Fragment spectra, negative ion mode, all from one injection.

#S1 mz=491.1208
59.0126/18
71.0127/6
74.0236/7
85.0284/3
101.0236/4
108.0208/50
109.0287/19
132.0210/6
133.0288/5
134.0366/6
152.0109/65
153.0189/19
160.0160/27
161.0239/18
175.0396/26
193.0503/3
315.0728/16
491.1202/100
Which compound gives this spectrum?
Fragments with one fitting formula: 108.0208 C4H2N3O-. Tentative formulas, best first: C24H19N4O8- (100% of fragment height). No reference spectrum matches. CE 27.5.

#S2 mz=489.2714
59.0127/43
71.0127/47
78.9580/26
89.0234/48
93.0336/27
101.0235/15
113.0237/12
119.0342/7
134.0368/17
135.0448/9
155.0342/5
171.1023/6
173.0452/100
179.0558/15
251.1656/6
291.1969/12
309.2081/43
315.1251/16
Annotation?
Likely formula C24H42O10 ([M-H]-, ion C24H41O10-). CE 27.5.

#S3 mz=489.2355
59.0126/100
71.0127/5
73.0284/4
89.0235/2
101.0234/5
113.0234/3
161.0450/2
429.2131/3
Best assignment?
Tentative formulas, best first: C24H33N4O7- (84% of fragment height). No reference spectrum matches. CE 27.5.

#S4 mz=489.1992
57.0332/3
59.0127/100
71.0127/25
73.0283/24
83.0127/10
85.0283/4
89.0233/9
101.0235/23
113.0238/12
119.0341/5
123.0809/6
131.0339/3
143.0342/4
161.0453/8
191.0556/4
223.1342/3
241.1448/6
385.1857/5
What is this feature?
Tentative formulas, best first: C23H29N4O8- (93% of fragment height). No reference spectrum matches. CE 27.5.

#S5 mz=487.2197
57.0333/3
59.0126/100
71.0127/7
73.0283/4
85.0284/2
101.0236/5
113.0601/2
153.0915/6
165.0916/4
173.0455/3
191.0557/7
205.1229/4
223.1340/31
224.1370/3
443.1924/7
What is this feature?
Tentative formulas, best first: C24H31N4O7- (91% of fragment height). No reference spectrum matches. CE 27.5.

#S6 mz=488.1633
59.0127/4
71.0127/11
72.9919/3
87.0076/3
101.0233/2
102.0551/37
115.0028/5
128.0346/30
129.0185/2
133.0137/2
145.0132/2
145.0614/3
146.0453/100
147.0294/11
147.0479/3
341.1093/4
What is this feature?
Formula: undetermined. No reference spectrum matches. CE 27.5.

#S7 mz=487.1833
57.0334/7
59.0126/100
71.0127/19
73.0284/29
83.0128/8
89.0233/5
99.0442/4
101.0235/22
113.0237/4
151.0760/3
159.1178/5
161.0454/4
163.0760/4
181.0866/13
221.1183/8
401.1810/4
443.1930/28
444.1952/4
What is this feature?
Fragments with one fitting formula: 159.1178 C12H15-. Tentative formulas, best first: C23H27N4O8- (89% of fragment height). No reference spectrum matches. CE 27.5.

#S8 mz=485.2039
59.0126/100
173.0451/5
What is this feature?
Tentative formulas, best first: C24H29N4O7- (94% of fragment height). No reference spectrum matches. CE 27.5.

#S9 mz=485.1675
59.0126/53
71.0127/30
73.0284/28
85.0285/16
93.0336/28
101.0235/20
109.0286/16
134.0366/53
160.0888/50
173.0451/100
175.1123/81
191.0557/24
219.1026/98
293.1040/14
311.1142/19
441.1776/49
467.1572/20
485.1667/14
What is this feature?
Precursor loses H2O to 467.1572, CO2 to 441.1776. Fragments with one fitting formula: 160.0888 C9H10N3-. Tentative formulas, best first: C23H25N4O8- (100% of fragment height). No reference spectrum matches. CE 27.5.

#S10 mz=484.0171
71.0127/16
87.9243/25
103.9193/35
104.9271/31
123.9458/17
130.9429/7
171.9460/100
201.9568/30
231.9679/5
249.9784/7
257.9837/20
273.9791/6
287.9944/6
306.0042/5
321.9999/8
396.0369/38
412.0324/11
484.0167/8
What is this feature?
Likely inorganic or metal-containing ion. CE 27.5.

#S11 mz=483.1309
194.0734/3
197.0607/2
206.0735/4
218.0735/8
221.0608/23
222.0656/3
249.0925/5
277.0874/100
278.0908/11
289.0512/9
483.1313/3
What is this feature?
Tentative formulas, best first: C26H19N4O6- (97% of fragment height). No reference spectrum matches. CE 27.5.

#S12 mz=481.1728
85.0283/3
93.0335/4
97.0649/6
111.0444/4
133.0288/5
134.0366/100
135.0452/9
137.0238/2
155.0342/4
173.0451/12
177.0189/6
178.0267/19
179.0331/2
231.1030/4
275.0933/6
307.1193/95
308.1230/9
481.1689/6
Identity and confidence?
Tentative formulas, best first: C24H25N4O7- (92% of fragment height). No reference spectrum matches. CE 27.5.

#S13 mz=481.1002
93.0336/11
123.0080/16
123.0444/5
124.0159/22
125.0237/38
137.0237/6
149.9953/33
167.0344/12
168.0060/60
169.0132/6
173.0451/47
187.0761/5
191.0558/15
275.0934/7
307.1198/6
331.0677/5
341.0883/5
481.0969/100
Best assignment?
Tentative formulas, best first: C22H17N4O9- (100% of fragment height). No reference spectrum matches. CE 27.5.

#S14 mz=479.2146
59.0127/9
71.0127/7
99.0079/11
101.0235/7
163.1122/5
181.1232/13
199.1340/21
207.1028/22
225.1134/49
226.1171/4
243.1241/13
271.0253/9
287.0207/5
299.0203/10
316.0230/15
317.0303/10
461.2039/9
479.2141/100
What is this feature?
Precursor loses H2O to 461.2039. Tentative formulas, best first: C22H31N4O8- (76% of fragment height). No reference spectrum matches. CE 27.5.

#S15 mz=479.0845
59.0127/10
99.0079/7
151.0032/9
178.9983/10
181.1230/7
199.1342/10
207.1027/12
225.1133/26
243.0297/8 = C13H7O5-
270.0176/8
271.0253/36
272.0322/9
287.0205/13
288.0271/9
299.0202/32
316.0229/47 = C15H8O8-•
317.0303/29 = C15H9O8- loss of C6H10O5
479.0842/100 = precursor
Annotation?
Likely Myricetin-3-O-galactoside, O=c1c(OC2OC(CO)C(O)C(O)C2O)c(-c2cc(O)c(O)c(O)c2)oc2cc(O)cc(O)c12 or a close isomer (C21H20O13, [M-H]-). Class: Flavonoids. CE 27.5.

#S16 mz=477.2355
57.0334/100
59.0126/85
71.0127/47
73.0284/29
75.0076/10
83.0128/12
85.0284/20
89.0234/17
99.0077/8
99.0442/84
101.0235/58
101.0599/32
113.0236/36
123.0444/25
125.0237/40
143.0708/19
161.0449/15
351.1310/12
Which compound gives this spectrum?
Tentative formulas, best first: C23H33N4O7- (100% of fragment height). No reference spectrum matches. CE 27.5.

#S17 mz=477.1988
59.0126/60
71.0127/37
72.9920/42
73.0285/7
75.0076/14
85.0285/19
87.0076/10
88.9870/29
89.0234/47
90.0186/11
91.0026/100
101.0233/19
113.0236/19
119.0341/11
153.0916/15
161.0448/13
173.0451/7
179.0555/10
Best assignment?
Likely formula C21H34O12 ([M-H]-, ion C21H33O12-). CE 27.5.

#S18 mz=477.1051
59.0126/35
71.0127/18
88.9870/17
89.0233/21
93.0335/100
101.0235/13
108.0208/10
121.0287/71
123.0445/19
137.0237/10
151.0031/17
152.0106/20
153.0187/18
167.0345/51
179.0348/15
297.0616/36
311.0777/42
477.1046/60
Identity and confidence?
Tentative composition C22H21O12-. CE 27.5.

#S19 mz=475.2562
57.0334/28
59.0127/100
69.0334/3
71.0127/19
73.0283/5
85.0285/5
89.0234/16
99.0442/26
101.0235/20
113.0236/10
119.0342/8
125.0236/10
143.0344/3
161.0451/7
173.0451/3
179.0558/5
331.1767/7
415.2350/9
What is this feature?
Tentative formulas, best first: C24H35N4O6- (100% of fragment height). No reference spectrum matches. CE 27.5.

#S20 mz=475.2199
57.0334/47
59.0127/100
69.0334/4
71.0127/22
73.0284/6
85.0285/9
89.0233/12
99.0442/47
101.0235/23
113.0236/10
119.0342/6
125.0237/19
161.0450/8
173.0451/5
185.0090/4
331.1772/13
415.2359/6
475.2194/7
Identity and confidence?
Tentative formulas, best first: C23H31N4O7- (100% of fragment height). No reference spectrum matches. CE 27.5.

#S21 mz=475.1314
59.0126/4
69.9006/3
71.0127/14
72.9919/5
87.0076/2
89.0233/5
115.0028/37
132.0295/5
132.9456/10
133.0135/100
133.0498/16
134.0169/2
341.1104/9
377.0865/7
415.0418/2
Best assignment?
Tentative formulas, best first: C17H23N4O12- (84% of fragment height). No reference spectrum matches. CE 27.5.

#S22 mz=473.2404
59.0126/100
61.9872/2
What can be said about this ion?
Tentative formulas, best first: C24H33N4O6- (89% of fragment height). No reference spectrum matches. CE 27.5.

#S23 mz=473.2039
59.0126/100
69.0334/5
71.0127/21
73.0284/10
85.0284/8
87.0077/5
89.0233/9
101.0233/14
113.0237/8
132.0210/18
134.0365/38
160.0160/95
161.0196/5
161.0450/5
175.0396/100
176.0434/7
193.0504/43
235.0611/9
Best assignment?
Tentative formulas, best first: C23H29N4O7- (94% of fragment height). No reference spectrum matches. CE 27.5.

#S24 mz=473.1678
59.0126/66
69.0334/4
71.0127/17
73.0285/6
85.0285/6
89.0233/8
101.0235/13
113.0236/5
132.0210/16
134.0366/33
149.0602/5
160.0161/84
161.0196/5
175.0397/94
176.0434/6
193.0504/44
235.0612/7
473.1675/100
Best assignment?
Tentative formulas, best first: C22H25N4O8- (94% of fragment height). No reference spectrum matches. CE 27.5.

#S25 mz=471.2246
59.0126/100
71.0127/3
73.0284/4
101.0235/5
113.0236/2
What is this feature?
Tentative formulas, best first: C24H31N4O6- (95% of fragment height). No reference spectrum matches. CE 27.5.

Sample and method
Organism listed for the study: Musa balbisiana
Mass spectrometer: Q Exactive
Study: Reference metabolome of Musa balbisiana, several tissues, redundant spectra removed
